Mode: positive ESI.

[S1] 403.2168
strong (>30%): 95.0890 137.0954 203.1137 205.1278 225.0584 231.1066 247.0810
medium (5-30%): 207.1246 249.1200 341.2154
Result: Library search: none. Formula: undetermined. It comes off at 4.4 min.

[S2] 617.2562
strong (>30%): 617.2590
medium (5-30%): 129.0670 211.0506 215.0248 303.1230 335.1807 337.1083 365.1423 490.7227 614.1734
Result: Tentative composition C30H42NaO12+. A better scan would help confirm this. It comes off at 4.4 min.

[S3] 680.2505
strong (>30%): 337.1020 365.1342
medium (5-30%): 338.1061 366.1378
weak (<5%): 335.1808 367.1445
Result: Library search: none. Ranked ion formulas (unconfirmed): C30H43NNaO15+ 0.27. It comes off at 4.5 min.

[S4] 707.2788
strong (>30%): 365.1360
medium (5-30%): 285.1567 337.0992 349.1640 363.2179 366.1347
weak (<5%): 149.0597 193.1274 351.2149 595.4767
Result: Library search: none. Ranked ion formulas (unconfirmed): C37H43N2O12+ 0.09. It comes off at 4.5 min.

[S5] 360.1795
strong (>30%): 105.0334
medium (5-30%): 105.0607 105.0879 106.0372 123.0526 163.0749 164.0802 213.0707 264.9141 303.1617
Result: Tentative composition C20H26NO5+. It comes off at 4.5 min.
Assigned peaks: 163.0749 = C10H11O2+; 105.0334 = C7H5O+

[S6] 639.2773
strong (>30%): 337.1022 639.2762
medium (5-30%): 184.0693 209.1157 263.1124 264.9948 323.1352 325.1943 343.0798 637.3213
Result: Tentative composition C33H44NaO11+. This ion alone may not settle the call. It comes off at 4.6 min.
Assigned peaks: 639.2762 = C33H44NaO11+ precursor; 343.0798 = C18H15O7+; 337.1022 = C18H18NaO5+; 325.1943 = C25H25+; 264.9948 = C9H6NaO8+; 263.1124 = C11H19O7+; 209.1157 = C12H17O3+

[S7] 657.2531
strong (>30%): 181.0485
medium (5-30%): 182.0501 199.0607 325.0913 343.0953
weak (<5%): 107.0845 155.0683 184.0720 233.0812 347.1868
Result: Tentative composition C34H41O13+. It comes off at 4.6 min.
Assigned peaks: 343.0953 = C22H15O4+; 325.0913 = C15H17O8+; 181.0485 = C9H9O4+

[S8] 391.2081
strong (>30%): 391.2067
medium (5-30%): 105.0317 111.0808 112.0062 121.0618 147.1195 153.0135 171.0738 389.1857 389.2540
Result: Tentative composition C20H32NaO6+. A better scan would help confirm this. It comes off at 4.6 min.

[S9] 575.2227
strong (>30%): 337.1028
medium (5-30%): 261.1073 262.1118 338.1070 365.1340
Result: Tentative composition C31H36NaO9+. It comes off at 4.7 min.
Assigned peaks: 365.1340 = C20H22NaO5+; 337.1028 = C18H18NaO5+

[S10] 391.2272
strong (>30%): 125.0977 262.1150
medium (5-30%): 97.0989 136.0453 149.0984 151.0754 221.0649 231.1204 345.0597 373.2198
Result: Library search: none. Formula: undetermined. By mass alone: 151.0754 C9H11O2+. It comes off at 4.8 min.

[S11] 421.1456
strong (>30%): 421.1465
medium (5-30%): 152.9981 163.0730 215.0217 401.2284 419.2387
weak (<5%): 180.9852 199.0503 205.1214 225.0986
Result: Tentative composition C19H26NaO9+. A better scan would help confirm this. It comes off at 4.8 min.

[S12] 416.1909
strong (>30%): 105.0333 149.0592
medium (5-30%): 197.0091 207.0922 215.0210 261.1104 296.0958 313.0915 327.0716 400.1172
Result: Tentative composition C19H30NO9+. A better scan would help confirm this. It comes off at 4.8 min.
Assigned peaks: 313.0915 = C14H17O8+; 296.0958 = C10H18NO9+; 149.0592 = C9H9O2+; 105.0333 = C7H5O+

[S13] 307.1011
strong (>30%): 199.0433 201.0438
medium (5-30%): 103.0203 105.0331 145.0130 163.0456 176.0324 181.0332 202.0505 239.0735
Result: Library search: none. Formula: undetermined. By mass alone: 145.0130 C5H5O5+. It comes off at 4.9 min.

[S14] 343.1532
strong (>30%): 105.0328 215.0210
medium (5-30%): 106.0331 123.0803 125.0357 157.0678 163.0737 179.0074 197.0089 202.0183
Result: Ion C20H23O5+, likely [M+H]+ of C20H22O5; structure open. Some main peaks are unassigned, so the spectrum may be mixed. It comes off at 4.9 min.

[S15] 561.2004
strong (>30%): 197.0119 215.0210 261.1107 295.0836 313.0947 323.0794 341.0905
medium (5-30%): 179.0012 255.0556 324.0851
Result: Tentative composition C29H29F4N2O5+. A better scan would help confirm this. It comes off at 4.9 min.
Ranked candidates for C29H28F4N2O5 [M+H]+: COCCCOC(=O)Cc1ccc(C)cc1OCc1cc(-c2ccnc(CN)c2F)c2occ(C(F)(F)F)c2c1: 16%; none of these: 84%
Assigned peaks: 261.1107 = C15H17O4+

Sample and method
Sample origin: Homo sapiens
Instrument: maXis
Study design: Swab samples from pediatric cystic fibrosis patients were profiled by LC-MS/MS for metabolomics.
Method: maXis LC-MS/MS
Clinical group: pediatric cystic fibrosis
Title: Pediatric CF samples
